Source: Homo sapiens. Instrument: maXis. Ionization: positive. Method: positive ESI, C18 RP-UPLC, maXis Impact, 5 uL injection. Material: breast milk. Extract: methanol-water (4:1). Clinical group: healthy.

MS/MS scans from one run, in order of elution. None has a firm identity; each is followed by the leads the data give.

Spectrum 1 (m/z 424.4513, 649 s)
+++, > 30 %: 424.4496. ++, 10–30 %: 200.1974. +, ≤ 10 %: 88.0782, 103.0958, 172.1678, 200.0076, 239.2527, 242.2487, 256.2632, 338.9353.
The ion is C28H58NO+. This scan alone may not settle the call.

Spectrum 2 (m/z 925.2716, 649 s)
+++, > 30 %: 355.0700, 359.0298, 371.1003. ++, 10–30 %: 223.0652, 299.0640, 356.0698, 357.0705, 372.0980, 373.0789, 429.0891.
Likely siloxane background ion. (p = 0.95)

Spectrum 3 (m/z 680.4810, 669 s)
+++, > 30 %: 495.2661 [C30H40O4P+], 551.3282 [C34H48O4P+], 607.3946. ++, 10–30 %: 439.2034 [C26H32O4P+], 496.2753, 552.3351 [C34H49O4P+•], 608.3920, 663.4511 [C42H64O4P+ (loss of NH3)], 664.4560 [C42H65O4P+•]. +, ≤ 10 %: 497.2740.
[M+NH4]+ of C42H63O4P, probably Tris(2,4-di-tert-butylphenyl)phosphate, CC(C)(C)c1ccc(OP(=O)(Oc2ccc(C(C)(C)C)cc2C(C)(C)C)Oc2ccc(C(C)(C)C)cc2C(C)(C)C)c(C(C)(C)C)c1. Likely class: Organic phosphoric acids and derivatives. (p = 0.80).
Candidates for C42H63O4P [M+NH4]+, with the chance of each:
0.80 Tris(2,4-di-tert-butylphenyl)phosphate, CC(C)(C)c1ccc(OP(=O)(Oc2ccc(C(C)(C)C)cc2C(C)(C)C)Oc2ccc(C(C)(C)C)cc2C(C)(C)C)c(C(C)(C)C)c1
0.20 none of these

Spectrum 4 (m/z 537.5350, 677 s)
+++, > 30 %: 282.2797 [C18H36NO+]. ++, 10–30 %: 281.2953 [C18H37N2+], 283.2819, 299.3045 [C18H39N2O+]. +, ≤ 10 %: 310.3105 [C20H40NO+].
[M+H]+ of C34H68N2O2; a weak lead is N-[2-(hexadecanoylamino)ethyl]hexadecanamide, CCCCCCCCCCCCCCCC(=O)NCCNC(=O)CCCCCCCCCCCCCCC or something close to it. Likely class: Fatty Acyls. (p = 0.68).
Candidates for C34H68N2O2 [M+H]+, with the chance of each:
0.68 N-[2-(hexadecanoylamino)ethyl]hexadecanamide, CCCCCCCCCCCCCCCC(=O)NCCNC(=O)CCCCCCCCCCCCCCC
0.32 none of these

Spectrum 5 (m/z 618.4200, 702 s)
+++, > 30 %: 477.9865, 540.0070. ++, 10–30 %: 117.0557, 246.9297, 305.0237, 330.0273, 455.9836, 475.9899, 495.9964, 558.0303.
Ion formula probably C32H60NO10+. The call may need more than this one scan. Much of the strong signal is not assigned to this ion.

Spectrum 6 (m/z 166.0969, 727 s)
+++, > 30 %: 124.0869 [C6H10N3+ (loss of C2H2O)]. ++, 10–30 %: 107.0611, 121.0775. +, ≤ 10 %: 77.0390 [C6H5+ (loss of C2H7N3O)], 95.0730, 108.0646, 109.0745, 114.9467, 138.0690, 147.0897.
Likely formula C8H11N3O ([M+H]+, ion C8H12N3O+). This scan alone may not settle the call. (p = 0.87).
Candidates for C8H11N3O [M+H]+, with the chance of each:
0.15 N-(4,6-dimethylpyrimidin-2-yl)acetamide, CC(=O)Nc1nc(C)cc(C)n1
0.85 none of these

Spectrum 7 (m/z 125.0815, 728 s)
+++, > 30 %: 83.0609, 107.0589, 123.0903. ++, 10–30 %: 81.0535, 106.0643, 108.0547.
Mass differences fit NH3 to 108.0547. Fragments with one fitting formula: 108.0547 C5H6N3+, 83.0609 C4H7N2+.

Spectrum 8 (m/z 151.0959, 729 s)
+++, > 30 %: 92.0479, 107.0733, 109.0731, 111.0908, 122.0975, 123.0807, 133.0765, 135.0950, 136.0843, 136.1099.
Ion formula probably C6H15O4+. This scan alone may not settle the call. Much of the strong signal is not assigned to this ion.

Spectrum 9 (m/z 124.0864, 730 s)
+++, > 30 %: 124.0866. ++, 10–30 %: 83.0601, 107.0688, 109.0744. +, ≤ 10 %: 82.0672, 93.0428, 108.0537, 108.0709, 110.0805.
Ion formula probably C6H10N3+.

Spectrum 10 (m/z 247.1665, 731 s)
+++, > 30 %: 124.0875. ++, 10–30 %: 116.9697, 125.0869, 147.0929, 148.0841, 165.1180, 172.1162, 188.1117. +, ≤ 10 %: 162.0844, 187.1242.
The ion is C12H19N6+. This scan alone may not settle the call.

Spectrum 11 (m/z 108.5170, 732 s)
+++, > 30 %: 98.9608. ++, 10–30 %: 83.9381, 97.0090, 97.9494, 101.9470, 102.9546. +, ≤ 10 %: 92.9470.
Likely inorganic or metal-containing ion. (p = 0.80)

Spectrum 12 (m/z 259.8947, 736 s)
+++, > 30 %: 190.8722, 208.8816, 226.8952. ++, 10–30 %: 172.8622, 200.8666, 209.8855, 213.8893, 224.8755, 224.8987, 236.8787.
Likely inorganic or metal-containing ion. (p = 0.80)

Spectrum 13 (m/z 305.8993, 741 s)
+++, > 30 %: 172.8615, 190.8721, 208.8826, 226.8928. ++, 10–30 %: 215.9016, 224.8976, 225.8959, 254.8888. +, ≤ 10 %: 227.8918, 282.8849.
Likely inorganic or metal-containing ion. (p = 0.80)

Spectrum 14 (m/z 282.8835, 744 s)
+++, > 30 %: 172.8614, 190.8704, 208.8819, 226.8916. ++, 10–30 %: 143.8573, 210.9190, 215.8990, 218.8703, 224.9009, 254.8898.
Likely inorganic or metal-containing ion. (p = 0.80)

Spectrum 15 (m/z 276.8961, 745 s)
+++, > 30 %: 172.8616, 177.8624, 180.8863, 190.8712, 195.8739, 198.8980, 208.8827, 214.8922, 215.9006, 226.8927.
Likely inorganic or metal-containing ion. (p = 0.80)

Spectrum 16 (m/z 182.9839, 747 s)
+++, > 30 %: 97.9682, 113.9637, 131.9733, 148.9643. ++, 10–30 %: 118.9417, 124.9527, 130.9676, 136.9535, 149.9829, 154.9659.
Likely inorganic or metal-containing ion. (p = 0.80)
